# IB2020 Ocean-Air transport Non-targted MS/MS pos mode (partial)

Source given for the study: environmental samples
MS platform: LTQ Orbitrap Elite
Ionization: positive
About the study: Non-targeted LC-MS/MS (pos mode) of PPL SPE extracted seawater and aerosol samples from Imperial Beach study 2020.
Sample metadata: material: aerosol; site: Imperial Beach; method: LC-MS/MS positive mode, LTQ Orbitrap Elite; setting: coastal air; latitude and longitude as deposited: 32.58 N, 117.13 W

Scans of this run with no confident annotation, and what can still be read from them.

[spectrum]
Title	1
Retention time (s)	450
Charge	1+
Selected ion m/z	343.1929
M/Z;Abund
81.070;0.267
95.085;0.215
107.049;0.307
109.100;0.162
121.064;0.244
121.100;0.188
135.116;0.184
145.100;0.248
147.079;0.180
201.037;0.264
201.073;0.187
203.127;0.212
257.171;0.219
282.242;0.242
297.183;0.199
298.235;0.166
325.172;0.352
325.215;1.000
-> Small ions: 121.100 C9H13+, 121.064 C8H9O+, 109.100 C8H13+, 107.049 C7H7O+, 95.085 C7H11+, 81.070 C6H9+.

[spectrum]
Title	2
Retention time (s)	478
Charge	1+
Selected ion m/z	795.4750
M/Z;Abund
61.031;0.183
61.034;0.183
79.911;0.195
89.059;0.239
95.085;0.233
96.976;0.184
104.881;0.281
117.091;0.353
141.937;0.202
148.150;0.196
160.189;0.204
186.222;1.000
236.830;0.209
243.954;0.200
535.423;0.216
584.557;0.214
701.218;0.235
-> Small ions: 117.091 C6H13O2+, 95.085 C7H11+, 89.059 C4H9O2+. Possible markers: 89.059 (polyethylene glycol unit).

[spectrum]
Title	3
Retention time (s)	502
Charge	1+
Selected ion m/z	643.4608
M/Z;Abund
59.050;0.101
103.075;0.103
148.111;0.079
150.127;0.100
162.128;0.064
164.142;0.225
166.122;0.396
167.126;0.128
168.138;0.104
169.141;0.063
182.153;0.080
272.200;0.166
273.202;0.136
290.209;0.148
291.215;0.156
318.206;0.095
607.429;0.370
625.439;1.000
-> Composition C32H67O12+; not identified further. This ion alone may not settle the call.

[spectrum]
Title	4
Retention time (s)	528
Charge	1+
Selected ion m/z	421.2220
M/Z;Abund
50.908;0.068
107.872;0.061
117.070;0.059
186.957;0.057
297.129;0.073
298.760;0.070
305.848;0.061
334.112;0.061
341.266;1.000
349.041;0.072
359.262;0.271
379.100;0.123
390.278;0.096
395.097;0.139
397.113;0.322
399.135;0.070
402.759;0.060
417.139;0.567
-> Composition C18H38NaO7S+; not identified further. This scan alone may not settle the call.

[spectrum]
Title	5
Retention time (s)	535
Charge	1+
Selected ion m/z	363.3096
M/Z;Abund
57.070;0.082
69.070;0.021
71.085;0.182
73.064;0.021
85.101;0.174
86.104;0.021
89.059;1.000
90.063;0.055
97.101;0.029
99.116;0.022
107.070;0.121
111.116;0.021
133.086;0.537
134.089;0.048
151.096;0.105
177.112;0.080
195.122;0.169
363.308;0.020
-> Tentatively 3,6,9,12-Tetraoxatetracosan-1-ol, CCCCCCCCCCCCOCCOCCOCCOCCO or a related isomer (C20H42O5, [M+H]+). Likely class: Organooxygen compounds.
Annotated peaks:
  57.070 C4H9+
  71.085 C5H11+
  85.101 C6H13+
  107.070 C4H11O3+
  151.096 C6H15O4+
  195.122 C8H19O5+ (C12H24 lost)
  363.308 precursor
Structure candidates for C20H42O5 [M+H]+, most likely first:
  3,6,9,12-Tetraoxatetracosan-1-ol, CCCCCCCCCCCCOCCOCCOCCOCCO, p=55%
  something else, p=45%

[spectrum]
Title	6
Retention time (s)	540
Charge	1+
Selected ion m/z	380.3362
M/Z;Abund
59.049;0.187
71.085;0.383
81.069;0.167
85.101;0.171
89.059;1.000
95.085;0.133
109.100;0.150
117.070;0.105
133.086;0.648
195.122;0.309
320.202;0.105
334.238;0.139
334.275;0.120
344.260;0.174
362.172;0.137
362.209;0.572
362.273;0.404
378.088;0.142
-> Likely 3,6,9,12-Tetraoxatetracosan-1-ol, CCCCCCCCCCCCOCCOCCOCCOCCO or a close isomer (C20H42O5, [M+NH4]+). Likely class: Organooxygen compounds.
Annotated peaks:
  59.049 C3H7O+
  71.085 C5H11+
  81.069 C6H9+
  85.101 C6H13+
  95.085 C7H11+
  109.100 C8H13+
  117.070 C9H9+
  195.122 C8H19O5+ (C12H27N lost)
Structure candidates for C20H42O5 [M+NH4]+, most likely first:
  3,6,9,12-Tetraoxatetracosan-1-ol, CCCCCCCCCCCCOCCOCCOCCOCCO, p=79%
  something else, p=21%

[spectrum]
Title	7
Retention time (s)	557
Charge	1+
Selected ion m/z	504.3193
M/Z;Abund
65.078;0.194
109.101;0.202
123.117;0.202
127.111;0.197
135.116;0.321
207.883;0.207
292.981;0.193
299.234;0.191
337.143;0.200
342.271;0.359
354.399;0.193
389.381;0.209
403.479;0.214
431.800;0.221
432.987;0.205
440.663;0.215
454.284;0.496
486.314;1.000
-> Small ions: 127.111 C8H15O+, 123.117 C9H15+, 109.101 C8H13+.

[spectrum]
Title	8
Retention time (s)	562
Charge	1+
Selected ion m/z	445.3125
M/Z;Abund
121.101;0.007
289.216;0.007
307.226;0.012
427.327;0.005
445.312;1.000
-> Tentatively CCCCCCCCCCOCCOCCOCCOCCOCCOCCO or a related isomer (C22H46O7, [M+Na]+). Likely class: Organooxygen compounds. This ion alone may not settle the call.
Annotated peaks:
  121.101 C9H13+
  307.226 C19H31O3+ (C3H15NaO4 lost)
  445.312 precursor

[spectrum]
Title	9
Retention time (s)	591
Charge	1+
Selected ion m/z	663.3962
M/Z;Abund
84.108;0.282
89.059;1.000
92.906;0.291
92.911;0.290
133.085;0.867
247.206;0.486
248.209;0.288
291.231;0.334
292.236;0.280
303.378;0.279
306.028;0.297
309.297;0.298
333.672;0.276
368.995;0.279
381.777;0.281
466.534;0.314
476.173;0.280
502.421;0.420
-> Tentatively CCCCCCCCCCCCOCCOCCOCCOCCOCCOCCOCCOCCOCCOS(=O)(=O)O or a related isomer (C30H62O13S, [M+H]+).
